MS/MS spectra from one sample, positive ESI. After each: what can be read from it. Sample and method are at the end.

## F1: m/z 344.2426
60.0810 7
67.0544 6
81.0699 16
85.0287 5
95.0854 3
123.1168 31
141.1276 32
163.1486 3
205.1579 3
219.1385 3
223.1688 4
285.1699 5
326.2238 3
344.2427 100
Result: C18H34NO5+; most likely C18H33NO5 as [M+H]+. No structure assigned. Confidence 0.83. RT 752 s.
Fragment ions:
344.2427 = C18H34NO5+ (precursor)
285.1699 = C15H25O5+ loss of C3H9N
223.1688 = C14H23O2+
163.1486 = C12H19+
141.1276 = C9H17O+
123.1168 = C9H15+
95.0854 = C7H11+
85.0287 = C4H5O2+
81.0699 = C6H9+
67.0544 = C5H7+
60.0810 = C3H10N+

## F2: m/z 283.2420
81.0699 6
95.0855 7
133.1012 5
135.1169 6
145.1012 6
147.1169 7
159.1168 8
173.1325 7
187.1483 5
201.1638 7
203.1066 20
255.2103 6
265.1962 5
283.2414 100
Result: Ion formula C21H31+; adduct and structure open. Confidence 0.95. RT 754 s.
Possible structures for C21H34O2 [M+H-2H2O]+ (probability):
C=CC1CCC2C3C(O)CC4CC(O)CCC4(C)C3CCC12C, p=0.08
C=CC1CCC2C3CCC4CC(O)CCC4(C)C3CC(O)C12C, p=0.08
none of these, p=0.84
Fragment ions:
283.2414 = C21H31+ (precursor)
255.2103 = C19H27+ loss of C2H4
201.1638 = C15H21+ loss of C6H10
187.1483 = C14H19+ loss of C7H12
173.1325 = C13H17+
159.1168 = C12H15+
147.1169 = C11H15+
145.1012 = C11H13+
135.1169 = C10H15+
133.1012 = C10H13+
95.0855 = C7H11+
81.0699 = C6H9+

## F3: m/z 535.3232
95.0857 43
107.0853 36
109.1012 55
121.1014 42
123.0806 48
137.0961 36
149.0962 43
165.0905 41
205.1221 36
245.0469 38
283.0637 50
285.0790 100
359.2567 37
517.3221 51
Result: By mass alone: 149.0962 C10H13O+, 137.0961 C9H13O+, 123.0806 C8H11O+, 121.1014 C9H13+, 109.1012 C8H13+, 107.0853 C8H11+, 95.0857 C7H11+. RT 754 s.

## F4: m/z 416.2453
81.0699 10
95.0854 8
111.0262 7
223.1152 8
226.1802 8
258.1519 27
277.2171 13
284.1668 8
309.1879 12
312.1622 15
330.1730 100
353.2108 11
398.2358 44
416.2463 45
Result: Best ion formula, uncertain: C21H38NO5S+. Confidence 0.57. RT 754 s.
Fragment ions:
416.2463 = C21H38NO5S+ (precursor)
398.2358 = C21H36NO4S+ loss of H2O
330.1730 = C16H28NO4S+ loss of C5H10O
312.1622 = C16H26NO3S+
309.1879 = C18H29O2S+
284.1668 = C15H26NO2S+
277.2171 = C18H29O2+
258.1519 = C13H24NO2S+
226.1802 = C13H24NO2+
223.1152 = C13H19OS+
111.0262 = C6H7S+
95.0854 = C7H11+
81.0699 = C6H9+

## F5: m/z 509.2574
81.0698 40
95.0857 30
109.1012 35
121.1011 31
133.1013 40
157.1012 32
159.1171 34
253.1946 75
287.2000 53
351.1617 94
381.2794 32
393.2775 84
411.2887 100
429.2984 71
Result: Formula candidates: C27H41O7S+ (score 0.27, explains 89%). By mass alone: 159.1171 C12H15+, 157.1012 C12H13+, 133.1013 C10H13+, 121.1011 C9H13+, 109.1012 C8H13+, 95.0857 C7H11+, 81.0698 C6H9+. RT 756 s.

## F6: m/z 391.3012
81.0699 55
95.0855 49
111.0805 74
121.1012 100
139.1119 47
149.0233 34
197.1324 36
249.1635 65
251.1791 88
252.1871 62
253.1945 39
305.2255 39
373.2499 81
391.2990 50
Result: By mass alone: 139.1119 C9H15O+, 121.1012 C9H13+, 111.0805 C7H11O+, 95.0855 C7H11+, 81.0699 C6H9+. RT 756 s.

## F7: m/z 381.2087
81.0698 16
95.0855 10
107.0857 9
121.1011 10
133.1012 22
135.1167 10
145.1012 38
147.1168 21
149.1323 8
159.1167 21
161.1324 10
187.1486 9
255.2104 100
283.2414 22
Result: Best ion formula, uncertain: C21H33O4S+. Confidence 0.74. RT 758 s.
Fragment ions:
283.2414 = C21H31+ loss of H2O4S
255.2104 = C19H27+
187.1486 = C14H19+
161.1324 = C12H17+
159.1167 = C12H15+
149.1323 = C11H17+
147.1168 = C11H15+
145.1012 = C11H13+
135.1167 = C10H15+
133.1012 = C10H13+
121.1011 = C9H13+
107.0857 = C8H11+
95.0855 = C7H11+
81.0698 = C6H9+

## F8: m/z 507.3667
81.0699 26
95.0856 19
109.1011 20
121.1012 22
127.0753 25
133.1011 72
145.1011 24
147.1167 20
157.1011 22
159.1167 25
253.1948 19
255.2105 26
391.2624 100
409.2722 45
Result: Best ion formula, uncertain: C30H51O6+. Confidence 0.83. RT 759 s.
Possible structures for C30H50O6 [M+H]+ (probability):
Gymnemagenin, CC1(C)CC2C3=CCC4C5(C)CCC(O)C(C)(CO)C5CCC4(C)C3(C)CC(O)C2(CO)C(O)C1O, p=0.14
none of these, p=0.86
Fragment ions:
409.2722 = C27H37O3+ loss of C3H14O3
391.2624 = C27H35O2+
255.2105 = C19H27+
253.1948 = C19H25+
159.1167 = C12H15+
157.1011 = C12H13+
147.1167 = C11H15+
145.1011 = C11H13+
133.1011 = C10H13+
127.0753 = C7H11O2+
121.1012 = C9H13+
109.1011 = C8H13+
95.0856 = C7H11+
81.0699 = C6H9+

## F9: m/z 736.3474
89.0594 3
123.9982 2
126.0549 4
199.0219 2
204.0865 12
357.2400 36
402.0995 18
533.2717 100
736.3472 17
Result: Best ion formula, uncertain: C35H55NNaO14+. Another ion of the same compound would help confirm this. Confidence 0.66. RT 760 s.
Fragment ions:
736.3472 = C35H55NNaO14+ (precursor)
533.2717 = C27H42NaO9+
402.0995 = C14H21NNaO11+
357.2400 = C21H34NaO3+
204.0865 = C8H14NO5+
126.0549 = C6H8NO2+

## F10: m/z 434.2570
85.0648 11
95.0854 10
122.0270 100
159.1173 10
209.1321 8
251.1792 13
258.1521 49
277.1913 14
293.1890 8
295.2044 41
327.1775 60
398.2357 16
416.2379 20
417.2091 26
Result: C21H40NO6S+; most likely C21H39NO6S as [M+H]+. No structure assigned. This scan alone may not settle the call. Confidence 0.81. RT 761 s.
Fragment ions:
398.2357 = C21H36NO4S+ loss of 2 H2O
258.1521 = C13H24NO2S+
251.1792 = C19H23+
209.1321 = C16H17+
159.1173 = C12H15+
122.0270 = C3H8NO2S+
95.0854 = C7H11+
85.0648 = C5H9O+

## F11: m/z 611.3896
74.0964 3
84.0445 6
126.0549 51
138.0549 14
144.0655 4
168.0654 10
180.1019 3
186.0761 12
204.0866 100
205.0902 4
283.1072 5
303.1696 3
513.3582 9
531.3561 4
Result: C32H55N2O9+; most likely C32H51NO9 as [M+NH4]+. No structure assigned. Confidence 0.80. RT 761 s.
Fragment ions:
283.1072 = C16H15N2O3+
204.0866 = C8H14NO5+
186.0761 = C8H12NO4+
168.0654 = C8H10NO3+
138.0549 = C7H8NO2+
126.0549 = C6H8NO2+
84.0445 = C4H6NO+

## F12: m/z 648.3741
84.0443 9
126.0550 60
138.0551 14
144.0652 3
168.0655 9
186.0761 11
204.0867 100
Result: Formula candidates: C35H54NO10+ (score 0.79, explains 100%). Assuming C35H54NO10+: assigned ions: 204.0867 C8H14NO5+, 186.0761 C8H12NO4+, 168.0655 C8H10NO3+. RT 762 s.

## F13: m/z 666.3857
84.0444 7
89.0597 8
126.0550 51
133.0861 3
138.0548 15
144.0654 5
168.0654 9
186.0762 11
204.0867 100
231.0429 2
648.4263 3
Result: Best ion formula, uncertain: C35H56NO11+. Likely class: Steroids and steroid derivatives. Confidence 0.65. RT 762 s.
Fragment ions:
204.0867 = C8H14NO5+
186.0762 = C8H12NO4+
168.0654 = C8H10NO3+
144.0654 = C6H10NO3+
138.0548 = C7H8NO2+
126.0550 = C6H8NO2+
89.0597 = C4H9O2+
84.0444 = C4H6NO+

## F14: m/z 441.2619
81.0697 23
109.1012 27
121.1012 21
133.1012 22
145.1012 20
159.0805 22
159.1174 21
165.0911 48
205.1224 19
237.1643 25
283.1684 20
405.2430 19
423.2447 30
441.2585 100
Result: By mass alone: 165.0911 C10H13O2+, 145.1012 C11H13+, 133.1012 C10H13+, 121.1012 C9H13+, 109.1012 C8H13+, 81.0697 C6H9+. RT 763 s.

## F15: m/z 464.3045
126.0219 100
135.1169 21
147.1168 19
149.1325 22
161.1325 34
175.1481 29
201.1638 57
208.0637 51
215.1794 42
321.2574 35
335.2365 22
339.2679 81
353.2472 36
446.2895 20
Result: By mass alone: 161.1325 C12H17+, 149.1325 C11H17+, 147.1168 C11H15+, 135.1169 C10H15+. RT 764 s.

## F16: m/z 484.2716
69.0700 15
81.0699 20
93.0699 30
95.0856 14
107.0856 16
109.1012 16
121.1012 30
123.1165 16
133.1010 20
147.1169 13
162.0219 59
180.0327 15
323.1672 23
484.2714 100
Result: Formula candidates: C25H42NO6S+ (score 0.73, explains 96%). Assuming C25H42NO6S+: peaks explained: 323.1672 C18H27O3S+, 180.0327 C5H10NO4S+, 162.0219 C5H8NO3S+, 147.1169 C11H15+, 133.1010 C10H13+, 123.1165 C9H15+, 121.1012 C9H13+, 109.1012 C8H13+, 107.0856 C8H11+, 95.0856 C7H11+, 93.0699 C7H9+, 81.0699 C6H9+, 69.0700 C5H9+. RT 766 s.

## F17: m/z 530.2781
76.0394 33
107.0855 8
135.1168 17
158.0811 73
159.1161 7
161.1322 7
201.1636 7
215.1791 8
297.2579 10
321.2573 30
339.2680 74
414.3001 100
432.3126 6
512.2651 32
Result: Ion formula C26H44NO8S+; adduct and structure open. Likely class: Steroids and steroid derivatives. Confidence 0.93. RT 766 s.
Fragment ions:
339.2680 = C24H35O+
321.2573 = C24H33+
297.2579 = C22H33+
215.1791 = C16H23+
201.1636 = C15H21+
161.1322 = C12H17+
159.1161 = C12H15+
158.0811 = C7H12NO3+
135.1168 = C10H15+
107.0855 = C8H11+
76.0394 = C2H6NO2+

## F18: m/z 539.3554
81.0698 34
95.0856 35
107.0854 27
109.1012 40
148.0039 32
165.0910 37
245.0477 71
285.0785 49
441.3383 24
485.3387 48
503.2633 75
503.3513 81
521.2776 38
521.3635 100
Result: By mass alone: 109.1012 C8H13+, 107.0854 C8H11+, 95.0856 C7H11+, 81.0698 C6H9+. RT 766 s.

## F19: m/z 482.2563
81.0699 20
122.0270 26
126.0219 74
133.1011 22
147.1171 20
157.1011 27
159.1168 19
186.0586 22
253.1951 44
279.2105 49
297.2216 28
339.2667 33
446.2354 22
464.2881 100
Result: Precursor loses 2 H2O to 446.2354. By mass alone: 159.1168 C12H15+, 157.1011 C12H13+, 147.1171 C11H15+, 133.1011 C10H13+, 81.0699 C6H9+. RT 767 s.

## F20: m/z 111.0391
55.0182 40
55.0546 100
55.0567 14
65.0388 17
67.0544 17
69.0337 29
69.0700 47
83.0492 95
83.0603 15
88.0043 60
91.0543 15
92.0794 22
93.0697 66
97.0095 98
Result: Not annotated. RT 768 s.

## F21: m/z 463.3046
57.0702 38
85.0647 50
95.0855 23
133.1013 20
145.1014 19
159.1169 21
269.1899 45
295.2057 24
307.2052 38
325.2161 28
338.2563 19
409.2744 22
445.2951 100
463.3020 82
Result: Precursor loses H2O to 445.2951, 3 H2O to 409.2744. By mass alone: 159.1169 C12H15+, 145.1014 C11H13+, 133.1013 C10H13+, 95.0855 C7H11+, 85.0647 C5H9O+, 57.0702 C4H9+. RT 770 s.

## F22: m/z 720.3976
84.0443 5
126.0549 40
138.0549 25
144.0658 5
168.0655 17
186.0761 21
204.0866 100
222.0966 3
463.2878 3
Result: Formula candidates: C42H55N3NaO6+ (score 0.10, explains 100%). By mass alone: 168.0655 C8H10NO3+, 138.0549 C7H8NO2+, 126.0549 C6H8NO2+. RT 770 s.

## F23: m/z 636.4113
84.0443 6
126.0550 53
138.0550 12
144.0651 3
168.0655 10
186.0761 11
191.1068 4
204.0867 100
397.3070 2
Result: Formula candidates: C35H58NO9+ (score 0.51, explains 93%). Assuming C35H58NO9+: fragment formulas: 204.0867 C8H14NO5+, 186.0761 C8H12NO4+, 168.0655 C8H10NO3+. RT 772 s.

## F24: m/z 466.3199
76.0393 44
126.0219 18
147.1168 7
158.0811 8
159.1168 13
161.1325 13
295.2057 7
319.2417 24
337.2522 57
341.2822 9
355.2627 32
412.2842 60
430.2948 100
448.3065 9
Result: By mass alone: 161.1325 C12H17+, 159.1168 C12H15+, 158.0811 C7H12NO3+, 147.1168 C11H15+, 76.0393 C2H6NO2+. RT 773 s.

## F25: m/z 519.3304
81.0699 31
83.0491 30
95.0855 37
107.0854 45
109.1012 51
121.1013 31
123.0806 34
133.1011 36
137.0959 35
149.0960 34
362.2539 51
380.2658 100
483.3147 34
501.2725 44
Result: Ion formula C30H47O7+; adduct and structure open. This scan alone may not settle the call. Confidence 0.90. RT 774 s.
Fragment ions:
149.0960 = C10H13O+
137.0959 = C9H13O+
133.1011 = C10H13+
123.0806 = C8H11O+
121.1013 = C9H13+
109.1012 = C8H13+
107.0854 = C8H11+
95.0855 = C7H11+
83.0491 = C5H7O+
81.0699 = C6H9+

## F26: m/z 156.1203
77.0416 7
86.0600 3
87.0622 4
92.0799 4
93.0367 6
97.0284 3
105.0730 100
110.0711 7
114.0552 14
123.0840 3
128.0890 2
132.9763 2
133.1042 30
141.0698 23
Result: No annotation. RT 777 s.

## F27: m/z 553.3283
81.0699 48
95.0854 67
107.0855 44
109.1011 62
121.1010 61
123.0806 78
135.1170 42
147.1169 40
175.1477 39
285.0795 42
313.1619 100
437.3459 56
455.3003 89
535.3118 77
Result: By mass alone: 147.1169 C11H15+, 135.1170 C10H15+, 123.0806 C8H11O+, 121.1010 C9H13+, 109.1011 C8H13+, 107.0855 C8H11+, 95.0854 C7H11+, 81.0699 C6H9+. RT 779 s.

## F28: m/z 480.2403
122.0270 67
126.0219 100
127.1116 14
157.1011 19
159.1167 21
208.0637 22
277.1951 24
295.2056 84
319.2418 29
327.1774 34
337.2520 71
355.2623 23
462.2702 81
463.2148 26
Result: Precursor loses NH3 to 463.2148. By mass alone: 159.1167 C12H15+, 157.1011 C12H13+, 127.1116 C8H15O+. RT 779 s.

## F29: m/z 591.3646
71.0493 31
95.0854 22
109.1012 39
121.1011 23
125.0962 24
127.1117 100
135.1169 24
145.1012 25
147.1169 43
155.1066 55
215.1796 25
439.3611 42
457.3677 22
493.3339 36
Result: By mass alone: 155.1066 C9H15O2+, 147.1169 C11H15+, 145.1012 C11H13+, 135.1169 C10H15+, 127.1117 C8H15O+, 125.0962 C8H13O+, 121.1011 C9H13+, 109.1012 C8H13+, 95.0854 C7H11+, 71.0493 C4H7O+. RT 779 s.

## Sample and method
Sample origin: Homo sapiens
Sample: method: LC-MS/MS positive, data-dependent MS2 setting IE1; material: meconium
Study: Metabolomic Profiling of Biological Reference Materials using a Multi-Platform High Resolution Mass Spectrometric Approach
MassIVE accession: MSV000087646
